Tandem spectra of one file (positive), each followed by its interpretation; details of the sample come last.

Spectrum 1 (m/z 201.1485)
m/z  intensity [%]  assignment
201.147  100  C11H21O3+ (precursor)
123.117  52  C9H15+
187.133  37  C10H19O3+
81.070  30  C6H9+
101.063  28
110.107  25
121.940  24
173.137  24
194.825  24
123.080  24  C8H11O+
Result: Ion formula probably C11H21O3+. Estimated probability 0.79. tR 1810 s.

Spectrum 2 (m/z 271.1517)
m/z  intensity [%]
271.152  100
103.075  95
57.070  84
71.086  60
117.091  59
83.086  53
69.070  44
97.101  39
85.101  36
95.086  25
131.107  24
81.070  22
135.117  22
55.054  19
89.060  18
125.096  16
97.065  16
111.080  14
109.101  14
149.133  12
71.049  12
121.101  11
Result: Small ions: 135.117 C10H15+, 131.107 C7H15O2+, 121.101 C9H13+, 117.091 C6H13O2+, 109.101 C8H13+, 103.075 C5H11O2+, 97.101 C7H13+, 95.086 C7H11+, 89.060 C4H9O2+, 85.101 C6H13+, 83.086 C6H11+, 81.070 C6H9+, 71.086 C5H11+, 71.049 C4H7O+, 69.070 C5H9+, 57.070 C4H9+, 55.054 C4H7+. Possible markers: 89.060 (polyethylene glycol unit). Formula candidates: C12H24NaO5+ (100% of fragment height). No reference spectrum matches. tR 1812 s.

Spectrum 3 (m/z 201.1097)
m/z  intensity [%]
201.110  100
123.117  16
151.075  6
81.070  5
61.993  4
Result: Ion formula probably C8H18NaO4+. A better scan would help confirm this. tR 1818 s.

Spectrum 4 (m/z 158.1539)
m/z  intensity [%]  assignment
158.154  100  C9H20NO+ (precursor)
102.091  21  C5H12NO+
90.860  4
Result: Likely formula C9H19NO ([M+H]+, ion C9H20NO+). A better scan would help confirm this. Estimated probability 0.84. tR 1825 s.

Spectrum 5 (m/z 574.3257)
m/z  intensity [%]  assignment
313.274  100  C19H37O3+
239.237  27  C16H31O+
331.284  24  C19H39O4+
257.248  9  C16H33O2+
71.086  7  C5H11+
289.838  7
95.085  7  C7H11+
485.898  7
572.608  7
137.948  6
189.245  6
198.845  6
71.950  6
69.970  6
61.038  5
Result: Tentatively the lipid SQMG 16:0 (C25H48O11S, [M+NH4]+). Estimated probability 0.55. tR 1829 s.

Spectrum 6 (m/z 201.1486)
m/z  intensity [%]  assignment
123.117  100  C9H15+
201.147  78  C11H21O3+ (precursor)
151.076  50
133.101  45  C10H13+
81.070  44  C6H9+
120.128  26
92.012  25
114.856  24
Result: Likely formula C11H20O3 ([M+H]+, ion C11H21O3+). Estimated probability 0.78. tR 1833 s.

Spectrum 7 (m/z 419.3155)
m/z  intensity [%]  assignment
149.023  100  C8H5O3+
71.086  45  C5H11+
215.153  32
85.101  28  C6H13+
57.070  18  C4H9+
127.148  11  C9H19+
167.034  10  C8H7O4+
263.728  5
293.174  4  C17H25O4+
262.828  4
230.957  4
192.001  4
223.235  4
303.961  4
248.247  4
71.905  4
179.126  4
129.921  4
Result: [M+H]+ of C26H42O4; probably Diisononyl phthalate, CC(C)CCCCCCOC(=O)c1ccccc1C(=O)OCCCCCCC(C)C or a near isomer. Likely class: Benzene and substituted derivatives. Estimated probability 0.83. tR 1850 s.
Chance of each structure for C26H42O4 [M+H]+: Diisononyl phthalate, CC(C)CCCCCCOC(=O)c1ccccc1C(=O)OCCCCCCC(C)C 36%; Bis(3,5,5-trimethylhexyl) phthalate, CC(CCOC(=O)c1ccccc1C(=O)OCCC(C)CC(C)(C)C)CC(C)(C)C 8%; none of these 56%

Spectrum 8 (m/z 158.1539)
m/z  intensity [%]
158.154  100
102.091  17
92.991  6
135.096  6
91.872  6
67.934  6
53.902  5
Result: Likely formula C9H19NO ([M+H]+, ion C9H20NO+). tR 1868 s.

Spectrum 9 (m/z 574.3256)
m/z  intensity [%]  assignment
313.274  100  C19H37O3+
239.237  25  C16H31O+
331.284  13  C19H39O4+
95.085  9  C7H11+
81.070  9  C6H9+
287.297  8
71.086  8  C5H11+
295.054  7
221.894  7
182.862  6
109.101  6  C8H13+
150.083  6
116.921  6
62.001  6
183.781  6
150.156  6
517.890  6
85.101  5  C6H13+
199.187  5
88.888  5
138.863  5
80.017  5
Result: Likely formula C25H48O11S ([M+NH4]+, ion C25H52NO11S+). Likely class: Glycerolipids. Estimated probability 0.80. tR 1872 s.

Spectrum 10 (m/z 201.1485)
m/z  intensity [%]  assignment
123.117  100  C9H15+
187.133  43  C10H19O3+
201.148  43  C11H21O3+ (precursor)
151.076  38
159.162  30
144.146  30
67.054  28  C5H7+
133.101  26  C10H13+
Result: Likely formula C11H20O3 ([M+H]+, ion C11H21O3+). Estimated probability 0.82. tR 1878 s.

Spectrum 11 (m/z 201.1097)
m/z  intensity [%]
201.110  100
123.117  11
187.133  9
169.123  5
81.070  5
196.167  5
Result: Ion formula probably C8H18NaO4+. The call may need more than this one scan. tR 1882 s.

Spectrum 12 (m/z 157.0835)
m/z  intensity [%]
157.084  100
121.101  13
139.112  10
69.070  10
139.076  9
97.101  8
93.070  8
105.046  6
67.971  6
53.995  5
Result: Ion formula probably C6H14NaO3+. The call may need more than this one scan. tR 1894 s.

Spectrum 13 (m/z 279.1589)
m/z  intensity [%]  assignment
149.023  100  C8H5O3+
279.157  13  C16H23O4+ (precursor)
156.918  7
218.748  6
159.000  6
61.979  6
116.103  6
58.992  5
130.052  5
82.928  5
Result: Likely formula C16H22O4 ([M+H]+, ion C16H23O4+). Likely class: Benzene and substituted derivatives. Estimated probability 0.82. tR 1901 s.
Chance of each structure for C16H22O4 [M+H]+: Octyl hydrogen phthalate, CCCCCCCCOC(=O)c1ccccc1C(=O)O 15%; Diisobutyl phthalate, CC(C)COC(=O)c1ccccc1C(=O)OCC(C)C 4%; Dibutyl phthalate, CCCCOC(=O)c1ccccc1C(=O)OCCCC 4%; none of these 77%

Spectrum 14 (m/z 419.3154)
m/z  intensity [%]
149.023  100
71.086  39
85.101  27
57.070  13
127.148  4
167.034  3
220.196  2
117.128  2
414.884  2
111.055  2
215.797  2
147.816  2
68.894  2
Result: Formula candidates: C26H43O4+ (74% of fragment height). Assuming C26H43O4+: fragments: 149.023 C8H5O3+, 85.101 C6H13+, 71.086 C5H11+, 57.070 C4H9+. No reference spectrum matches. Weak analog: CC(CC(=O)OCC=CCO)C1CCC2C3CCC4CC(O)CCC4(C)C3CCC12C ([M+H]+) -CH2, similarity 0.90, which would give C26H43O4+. tR 1911 s.

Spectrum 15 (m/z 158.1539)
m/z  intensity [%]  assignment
158.154  100  C9H20NO+ (precursor)
102.091  21  C5H12NO+
87.095  4
Result: Likely formula C9H19NO ([M+H]+, ion C9H20NO+). A better scan would help confirm this. Estimated probability 0.84. tR 1911 s.

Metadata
Source given for the study: environmental samples
Sample: material: algae extract 5% in marine DOM; extract: PPL solid-phase extraction; method: laboratory 24
Study: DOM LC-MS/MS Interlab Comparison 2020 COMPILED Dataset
